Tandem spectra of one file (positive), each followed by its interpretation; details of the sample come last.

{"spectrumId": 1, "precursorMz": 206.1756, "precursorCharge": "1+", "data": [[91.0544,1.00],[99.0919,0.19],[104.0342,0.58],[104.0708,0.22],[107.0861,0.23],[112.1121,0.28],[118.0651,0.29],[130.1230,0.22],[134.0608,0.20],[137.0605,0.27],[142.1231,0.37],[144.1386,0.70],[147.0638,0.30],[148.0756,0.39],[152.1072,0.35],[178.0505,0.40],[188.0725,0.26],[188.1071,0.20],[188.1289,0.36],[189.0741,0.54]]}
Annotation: Tentative composition C10H24NO3+. Eluted at 0.9 min.

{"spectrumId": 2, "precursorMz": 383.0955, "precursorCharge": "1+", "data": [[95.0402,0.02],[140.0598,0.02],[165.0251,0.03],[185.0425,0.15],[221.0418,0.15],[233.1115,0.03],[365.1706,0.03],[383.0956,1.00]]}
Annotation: Likely COc1cc(C(=O)OC2OC(CO)C(O)C(O)C2O)cc(O)c1OC or a close isomer (C15H20O10, [M+Na]+). Eluted at 0.9 min.
Chance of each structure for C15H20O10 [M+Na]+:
- Glucosyringic acid, COc1cc(C(=O)O)cc(OC)c1OC1OC(CO)C(O)C(O)C1O 9%
- Benzoic acid + 1O, 2MeO, O-Hex, COc1cc(C(=O)OC2OC(CO)C(O)C(O)C2O)cc(OC)c1O 8%
- COc1cc(C(=O)OC2OC(CO)C(O)C(O)C2O)cc(O)c1OC 4%
- something else 79%
Fragment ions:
- m/z 185.0425 C6H10NaO5+
- m/z 221.0418 C9H10NaO5+
- m/z 383.0956 C15H20NaO10+ (precursor)

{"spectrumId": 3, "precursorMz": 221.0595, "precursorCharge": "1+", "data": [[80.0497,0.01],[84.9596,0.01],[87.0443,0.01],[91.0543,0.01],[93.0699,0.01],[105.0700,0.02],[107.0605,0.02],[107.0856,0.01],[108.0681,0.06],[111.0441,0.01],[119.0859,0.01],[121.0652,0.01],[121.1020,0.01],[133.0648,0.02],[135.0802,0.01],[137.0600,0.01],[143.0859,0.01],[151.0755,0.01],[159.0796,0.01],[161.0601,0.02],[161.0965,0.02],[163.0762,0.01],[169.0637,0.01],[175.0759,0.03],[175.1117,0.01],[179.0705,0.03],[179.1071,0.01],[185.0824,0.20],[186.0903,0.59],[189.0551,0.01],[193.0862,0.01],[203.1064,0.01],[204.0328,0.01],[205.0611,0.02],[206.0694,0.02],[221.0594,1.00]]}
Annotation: Ion C10H10ClN4+, likely [M+H]+ of C10H9ClN4; structure open. This scan alone may not settle the call. Eluted at 1.0 min.
Chance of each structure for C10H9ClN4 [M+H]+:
- 4-N-(6-chloropyridazin-3-yl)benzene-1,4-diamine, Nc1ccc(Nc2ccc(Cl)nn2)cc1 26%
- 4-N-(5-chloropyrimidin-2-yl)benzene-1,4-diamine, Nc1ccc(Nc2ncc(Cl)cn2)cc1 4%
- Nc1ccc(Nc2nccc(Cl)n2)cc1 (in silico) 3%
- something else 67%
Fragment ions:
- m/z 185.0824 C10H9N4+
- m/z 186.0903 C10H10N4+•
- m/z 221.0594 C10H10ClN4+ (precursor)

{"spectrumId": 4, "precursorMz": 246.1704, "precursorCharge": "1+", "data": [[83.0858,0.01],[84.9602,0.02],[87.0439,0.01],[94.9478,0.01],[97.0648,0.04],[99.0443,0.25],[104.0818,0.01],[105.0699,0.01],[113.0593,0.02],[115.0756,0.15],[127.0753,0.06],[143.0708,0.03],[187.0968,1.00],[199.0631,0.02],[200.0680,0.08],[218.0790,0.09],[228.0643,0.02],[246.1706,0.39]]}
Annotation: Ion C12H24NO4+, likely [M]+ of C12H24NO4; structure open. Eluted at 1.0 min.
Fragment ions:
- m/z 97.0648 C6H9O+
- m/z 99.0443 C5H7O2+
- m/z 115.0756 C6H11O2+
- m/z 127.0753 C7H11O2+
- m/z 187.0968 C9H15O4+
- m/z 246.1706 C12H24NO4+ (precursor)

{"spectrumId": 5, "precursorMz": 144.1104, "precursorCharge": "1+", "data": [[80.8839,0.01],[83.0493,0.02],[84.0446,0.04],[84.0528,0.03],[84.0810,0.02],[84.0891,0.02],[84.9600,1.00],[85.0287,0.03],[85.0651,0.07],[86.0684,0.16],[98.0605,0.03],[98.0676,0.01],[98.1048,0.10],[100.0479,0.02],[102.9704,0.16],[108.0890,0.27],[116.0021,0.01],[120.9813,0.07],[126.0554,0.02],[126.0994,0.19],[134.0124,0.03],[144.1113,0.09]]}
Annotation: Tentative composition C8H15O2+. What was isolated is the M+1 isotope of that ion. Eluted at 1.0 min.

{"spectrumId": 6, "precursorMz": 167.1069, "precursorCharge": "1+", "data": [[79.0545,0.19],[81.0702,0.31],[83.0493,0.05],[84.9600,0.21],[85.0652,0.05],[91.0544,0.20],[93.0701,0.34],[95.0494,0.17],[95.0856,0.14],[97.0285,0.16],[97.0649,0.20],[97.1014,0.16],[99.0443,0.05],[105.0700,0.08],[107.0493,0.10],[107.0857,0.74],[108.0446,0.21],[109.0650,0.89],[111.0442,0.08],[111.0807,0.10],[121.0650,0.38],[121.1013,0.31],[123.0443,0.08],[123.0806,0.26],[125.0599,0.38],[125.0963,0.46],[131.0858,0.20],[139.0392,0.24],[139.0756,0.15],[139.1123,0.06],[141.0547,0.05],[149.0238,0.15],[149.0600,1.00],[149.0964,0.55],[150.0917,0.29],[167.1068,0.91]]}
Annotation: Composition C10H15O2+; not identified further. Eluted at 1.1 min.
Fragment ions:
- m/z 79.0545 C6H7+
- m/z 81.0702 C6H9+
- m/z 83.0493 C5H7O+
- m/z 85.0652 C5H9O+
- m/z 91.0544 C7H7+
- m/z 93.0701 C7H9+
- m/z 95.0494 C6H7O+
- m/z 95.0856 C7H11+
- m/z 97.0285 C5H5O2+
- m/z 97.0649 C6H9O+
- m/z 97.1014 C7H13+
- m/z 99.0443 C5H7O2+
- m/z 105.0700 C8H9+
- m/z 107.0493 C7H7O+
- m/z 107.0857 C8H11+
- m/z 109.0650 C7H9O+
- m/z 111.0442 C6H7O2+
- m/z 111.0807 C7H11O+
- m/z 121.0650 C8H9O+
- m/z 121.1013 C9H13+
- m/z 123.0443 C7H7O2+
- m/z 123.0806 C8H11O+
- m/z 125.0599 C7H9O2+
- m/z 125.0963 C8H13O+
- m/z 131.0858 C10H11+
- m/z 139.0756 C8H11O2+
- m/z 139.1123 C9H15O+
- m/z 149.0964 C10H13O+
- m/z 167.1068 C10H15O2+ (precursor)

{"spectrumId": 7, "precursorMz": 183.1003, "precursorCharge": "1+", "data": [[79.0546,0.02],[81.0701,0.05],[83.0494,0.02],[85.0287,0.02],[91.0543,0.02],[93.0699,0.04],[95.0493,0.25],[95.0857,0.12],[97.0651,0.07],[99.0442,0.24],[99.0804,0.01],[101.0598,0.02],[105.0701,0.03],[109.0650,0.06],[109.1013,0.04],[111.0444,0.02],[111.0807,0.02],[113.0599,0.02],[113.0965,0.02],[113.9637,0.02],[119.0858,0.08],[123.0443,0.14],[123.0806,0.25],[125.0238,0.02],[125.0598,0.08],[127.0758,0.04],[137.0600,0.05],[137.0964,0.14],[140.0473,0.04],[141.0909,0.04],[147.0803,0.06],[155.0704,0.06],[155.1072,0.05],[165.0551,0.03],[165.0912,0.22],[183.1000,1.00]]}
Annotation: Losses from the precursor: 2 H2O to 147.0803. Small ions: 155.1072 C9H15O2+, 155.0704 C8H11O3+, 137.0964 C9H13O+, 127.0758 C7H11O2+, 125.0598 C7H9O2+, 125.0238 C6H5O3+, 123.0806 C8H11O+, 123.0443 C7H7O2+, 119.0858 C9H11+, 113.0965 C7H13O+, 113.0599 C6H9O2+, 111.0807 C7H11O+, 111.0444 C6H7O2+, 109.1013 C8H13+, 109.0650 C7H9O+, 105.0701 C8H9+, 101.0598 C5H9O2+, 99.0442 C5H7O2+, 97.0651 C6H9O+, 95.0857 C7H11+, 95.0493 C6H7O+, 93.0699 C7H9+, 91.0543 C7H7+, 85.0287 C4H5O2+, 83.0494 C5H7O+, 81.0701 C6H9+, 79.0546 C6H7+. Eluted at 1.1 min.

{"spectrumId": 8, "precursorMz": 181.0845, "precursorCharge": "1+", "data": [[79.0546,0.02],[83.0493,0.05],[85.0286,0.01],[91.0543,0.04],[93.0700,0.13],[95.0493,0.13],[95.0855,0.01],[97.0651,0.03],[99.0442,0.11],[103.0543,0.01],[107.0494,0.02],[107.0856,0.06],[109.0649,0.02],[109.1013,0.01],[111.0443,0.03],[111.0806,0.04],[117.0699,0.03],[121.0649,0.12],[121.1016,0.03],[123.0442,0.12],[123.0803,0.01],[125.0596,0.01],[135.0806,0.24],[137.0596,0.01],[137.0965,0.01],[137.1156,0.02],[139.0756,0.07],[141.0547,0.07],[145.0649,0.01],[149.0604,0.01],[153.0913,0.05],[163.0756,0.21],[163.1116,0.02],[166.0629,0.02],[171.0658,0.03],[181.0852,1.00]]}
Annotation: Tentative composition C8H14NaO3+. This spectrum alone may not be enough to confirm it. Eluted at 1.1 min.
Fragment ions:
- m/z 79.0546 C6H7+
- m/z 83.0493 C5H7O+
- m/z 85.0286 C4H5O2+
- m/z 91.0543 C7H7+
- m/z 93.0700 C7H9+
- m/z 95.0493 C6H7O+
- m/z 95.0855 C7H11+
- m/z 97.0651 C6H9O+
- m/z 99.0442 C5H7O2+
- m/z 103.0543 C8H7+
- m/z 107.0494 C7H7O+
- m/z 107.0856 C8H11+
- m/z 109.0649 C7H9O+
- m/z 111.0443 C6H7O2+
- m/z 111.0806 C7H11O+
- m/z 121.0649 C8H9O+
- m/z 123.0803 C8H11O+
- m/z 125.0596 C7H9O2+
- m/z 139.0756 C8H11O2+
- m/z 181.0852 C8H14NaO3+ (precursor)

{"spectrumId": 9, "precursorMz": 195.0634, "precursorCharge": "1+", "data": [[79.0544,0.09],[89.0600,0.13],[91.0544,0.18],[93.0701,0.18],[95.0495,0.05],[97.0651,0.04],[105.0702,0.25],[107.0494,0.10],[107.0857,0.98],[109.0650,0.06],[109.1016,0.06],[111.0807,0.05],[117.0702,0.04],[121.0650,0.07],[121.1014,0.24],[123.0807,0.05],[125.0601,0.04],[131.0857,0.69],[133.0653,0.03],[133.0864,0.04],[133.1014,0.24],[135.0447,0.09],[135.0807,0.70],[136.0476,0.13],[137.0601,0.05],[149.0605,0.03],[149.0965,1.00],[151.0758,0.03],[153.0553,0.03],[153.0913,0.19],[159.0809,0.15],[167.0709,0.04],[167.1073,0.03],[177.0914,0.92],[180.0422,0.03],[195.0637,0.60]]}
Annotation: Tentative composition C8H12NaO4+. Eluted at 1.1 min.

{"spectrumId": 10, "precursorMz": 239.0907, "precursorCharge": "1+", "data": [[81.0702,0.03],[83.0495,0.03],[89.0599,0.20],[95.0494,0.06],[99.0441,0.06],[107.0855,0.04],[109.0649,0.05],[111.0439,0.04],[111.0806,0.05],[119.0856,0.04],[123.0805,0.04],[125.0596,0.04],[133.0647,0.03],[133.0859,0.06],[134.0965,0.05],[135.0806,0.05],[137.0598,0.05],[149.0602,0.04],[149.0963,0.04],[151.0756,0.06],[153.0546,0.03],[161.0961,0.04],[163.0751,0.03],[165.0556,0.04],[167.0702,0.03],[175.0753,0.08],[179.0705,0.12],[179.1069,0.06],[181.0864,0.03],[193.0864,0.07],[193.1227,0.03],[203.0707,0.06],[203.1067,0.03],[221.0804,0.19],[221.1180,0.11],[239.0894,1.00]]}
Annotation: Tentative composition C10H16NaO5+. This scan alone may not settle the call. Eluted at 1.1 min.
Fragment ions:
- m/z 81.0702 C6H9+
- m/z 83.0495 C5H7O+
- m/z 89.0599 C4H9O2+
- m/z 95.0494 C6H7O+
- m/z 99.0441 C5H7O2+
- m/z 107.0855 C8H11+
- m/z 109.0649 C7H9O+
- m/z 111.0439 C6H7O2+
- m/z 111.0806 C7H11O+
- m/z 119.0856 C9H11+
- m/z 123.0805 C8H11O+
- m/z 125.0596 C7H9O2+
- m/z 133.0647 C9H9O+
- m/z 133.0859 C6H13O3+
- m/z 135.0806 C9H11O+
- m/z 137.0598 C8H9O2+
- m/z 149.0602 C9H9O2+
- m/z 151.0756 C9H11O2+
- m/z 153.0546 C8H9O3+
- m/z 163.0751 C10H11O2+
- m/z 165.0556 C9H9O3+
- m/z 167.0702 C9H11O3+
- m/z 179.0705 C10H11O3+
- m/z 181.0864 C10H13O3+
- m/z 239.0894 C10H16NaO5+ (precursor)

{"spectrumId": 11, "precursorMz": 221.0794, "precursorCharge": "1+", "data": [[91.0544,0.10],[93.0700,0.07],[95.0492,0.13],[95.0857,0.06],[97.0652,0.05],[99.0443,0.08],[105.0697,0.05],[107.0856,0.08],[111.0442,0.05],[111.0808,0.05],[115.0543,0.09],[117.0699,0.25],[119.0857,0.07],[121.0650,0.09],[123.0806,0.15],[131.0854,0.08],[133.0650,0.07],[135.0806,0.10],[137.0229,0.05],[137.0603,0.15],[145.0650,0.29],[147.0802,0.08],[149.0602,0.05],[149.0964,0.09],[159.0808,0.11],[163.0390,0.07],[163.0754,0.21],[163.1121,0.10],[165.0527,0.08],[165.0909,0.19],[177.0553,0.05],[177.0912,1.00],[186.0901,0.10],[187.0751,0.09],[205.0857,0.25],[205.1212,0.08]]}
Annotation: Ion C10H14NaO4+, likely [M+Na]+ of C10H14O4; structure open. Another ion of the same compound would help confirm this. Eluted at 1.2 min.
Fragment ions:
- m/z 91.0544 C7H7+
- m/z 93.0700 C7H9+
- m/z 95.0492 C6H7O+
- m/z 95.0857 C7H11+
- m/z 97.0652 C6H9O+
- m/z 99.0443 C5H7O2+
- m/z 105.0697 C8H9+
- m/z 107.0856 C8H11+
- m/z 111.0442 C6H7O2+
- m/z 111.0808 C7H11O+
- m/z 115.0543 C9H7+
- m/z 117.0699 C9H9+
- m/z 119.0857 C9H11+
- m/z 121.0650 C8H9O+
- m/z 123.0806 C8H11O+
- m/z 133.0650 C9H9O+
- m/z 135.0806 C9H11O+
- m/z 137.0229 C7H5O3+
- m/z 137.0603 C8H9O2+
- m/z 145.0650 C10H9O+
- m/z 147.0802 C10H11O+
- m/z 149.0602 C9H9O2+
- m/z 163.0754 C10H11O2+
- m/z 165.0527 C7H10NaO3+

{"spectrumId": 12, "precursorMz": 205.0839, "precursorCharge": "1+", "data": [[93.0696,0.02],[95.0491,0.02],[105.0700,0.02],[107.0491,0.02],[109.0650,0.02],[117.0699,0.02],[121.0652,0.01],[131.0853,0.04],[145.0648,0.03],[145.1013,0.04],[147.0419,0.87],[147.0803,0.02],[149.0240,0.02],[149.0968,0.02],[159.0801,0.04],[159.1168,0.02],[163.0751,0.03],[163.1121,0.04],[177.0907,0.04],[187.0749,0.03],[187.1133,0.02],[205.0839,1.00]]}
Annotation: Tentative composition C10H14NaO3+. Eluted at 1.2 min.
Chance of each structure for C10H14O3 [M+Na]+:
- 2,2,6-trimethyl-7,7a-dihydro-3aH-1,3-benzodioxol-4-one, CC1=CC(=O)C2OC(C)(C)OC2C1 9%
- 2,2-dimethyl-4,4a,8,8a-tetrahydro-1,3-benzodioxin-5-one, CC1(C)OCC2C(=O)C=CCC2O1 7%
- 5-[(4S)-2,2-dimethyl-1,3-dioxolan-4-yl]penta-2,4-dienal, CC1(C)OCC(C=CC=CC=O)O1 6%
- 2,2,3a-trimethyl-4,7a-dihydro-1,3-benzodioxol-5-one, CC1(C)OC2C=CC(=O)CC2(C)O1 4%
- 2,2,7a-trimethyl-3a,4-dihydro-1,3-benzodioxol-5-one, CC1(C)OC2CC(=O)C=CC2(C)O1 3%
- something else 71%
Fragment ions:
- m/z 131.0853 C10H11+
- m/z 147.0419 C7H8NaO2+
- m/z 205.0839 C10H14NaO3+ (precursor)

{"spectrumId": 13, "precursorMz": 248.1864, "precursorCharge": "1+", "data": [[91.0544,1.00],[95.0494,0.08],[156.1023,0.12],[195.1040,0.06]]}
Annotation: Composition C12H26NO4+; not identified further. Likely class: Carboxylic acids and derivatives. This scan alone may not settle the call. Eluted at 1.2 min.
Fragment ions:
- m/z 91.0544 C7H7+
- m/z 95.0494 C6H7O+

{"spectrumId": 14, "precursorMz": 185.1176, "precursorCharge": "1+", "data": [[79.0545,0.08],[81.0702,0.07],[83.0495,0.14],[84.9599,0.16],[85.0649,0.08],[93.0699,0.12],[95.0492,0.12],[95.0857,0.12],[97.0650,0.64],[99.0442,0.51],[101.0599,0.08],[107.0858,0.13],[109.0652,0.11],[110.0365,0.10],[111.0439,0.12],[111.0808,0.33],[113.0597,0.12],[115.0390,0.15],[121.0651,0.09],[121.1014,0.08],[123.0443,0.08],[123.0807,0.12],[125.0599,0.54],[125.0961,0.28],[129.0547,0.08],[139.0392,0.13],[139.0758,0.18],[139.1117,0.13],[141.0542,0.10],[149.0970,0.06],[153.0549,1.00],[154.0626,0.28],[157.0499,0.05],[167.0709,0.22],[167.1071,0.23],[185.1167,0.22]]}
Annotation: Ion C10H17O3+, likely [M+H]+ of C10H16O3; structure open. Eluted at 1.2 min.
Fragment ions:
- m/z 79.0545 C6H7+
- m/z 81.0702 C6H9+
- m/z 83.0495 C5H7O+
- m/z 85.0649 C5H9O+
- m/z 93.0699 C7H9+
- m/z 95.0492 C6H7O+
- m/z 95.0857 C7H11+
- m/z 97.0650 C6H9O+
- m/z 99.0442 C5H7O2+
- m/z 101.0599 C5H9O2+
- m/z 107.0858 C8H11+
- m/z 109.0652 C7H9O+
- m/z 111.0439 C6H7O2+
- m/z 111.0808 C7H11O+
- m/z 113.0597 C6H9O2+
- m/z 115.0390 C5H7O3+
- m/z 121.0651 C8H9O+
- m/z 121.1014 C9H13+
- m/z 123.0443 C7H7O2+
- m/z 123.0807 C8H11O+
- m/z 125.0599 C7H9O2+
- m/z 125.0961 C8H13O+
- m/z 129.0547 C6H9O3+
- m/z 139.0758 C8H11O2+
- m/z 139.1117 C9H15O+
- m/z 141.0542 C7H9O3+
- m/z 149.0970 C10H13O+
- m/z 167.1071 C10H15O2+
- m/z 185.1167 C10H17O3+ (precursor)

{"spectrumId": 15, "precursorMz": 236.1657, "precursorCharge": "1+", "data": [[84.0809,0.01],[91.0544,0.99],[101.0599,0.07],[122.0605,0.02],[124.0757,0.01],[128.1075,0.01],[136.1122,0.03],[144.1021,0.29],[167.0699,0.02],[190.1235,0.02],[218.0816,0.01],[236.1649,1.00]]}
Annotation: Ion C14H22NO2+, likely [M]+ of C14H22NO2; structure open. Eluted at 1.3 min.
Chance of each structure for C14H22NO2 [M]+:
- C[N+](C)(CCCCC(=O)O)Cc1ccccc1 (in silico) 17%
- something else 83%
Fragment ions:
- m/z 91.0544 C7H7+
- m/z 101.0599 C5H9O2+
- m/z 144.1021 C7H14NO2+
- m/z 236.1649 C14H22NO2+ (precursor)

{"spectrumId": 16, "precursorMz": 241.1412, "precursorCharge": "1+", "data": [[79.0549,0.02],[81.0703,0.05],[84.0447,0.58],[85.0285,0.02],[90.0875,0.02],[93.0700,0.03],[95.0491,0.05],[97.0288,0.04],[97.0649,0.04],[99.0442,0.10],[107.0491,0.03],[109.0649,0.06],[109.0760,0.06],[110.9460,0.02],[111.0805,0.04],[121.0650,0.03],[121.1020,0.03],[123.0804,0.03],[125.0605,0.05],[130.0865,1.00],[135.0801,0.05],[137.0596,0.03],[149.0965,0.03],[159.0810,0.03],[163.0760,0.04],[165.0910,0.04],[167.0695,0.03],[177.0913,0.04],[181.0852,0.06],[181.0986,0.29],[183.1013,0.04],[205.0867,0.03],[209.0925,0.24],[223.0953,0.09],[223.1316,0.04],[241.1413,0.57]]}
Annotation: Candidate ion formulas, none certain: C9H17N6O2+, score 0.59. Top candidate: [M+H]+ of C9H16N6O2. Assuming C9H17N6O2+: main product ions: 130.0865 C6H12NO2+, 109.0760 C6H9N2+, 99.0442 C5H7O2+, 84.0447 C4H6NO+. Eluted at 1.4 min.

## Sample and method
Study organism: Homo sapiens
Acquired on: Q Exactive
Study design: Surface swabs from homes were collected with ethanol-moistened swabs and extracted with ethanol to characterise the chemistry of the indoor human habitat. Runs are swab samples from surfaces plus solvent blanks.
Setting: house
Extract: ethanol
Material: surface swab
Project: Homechem LCMS data
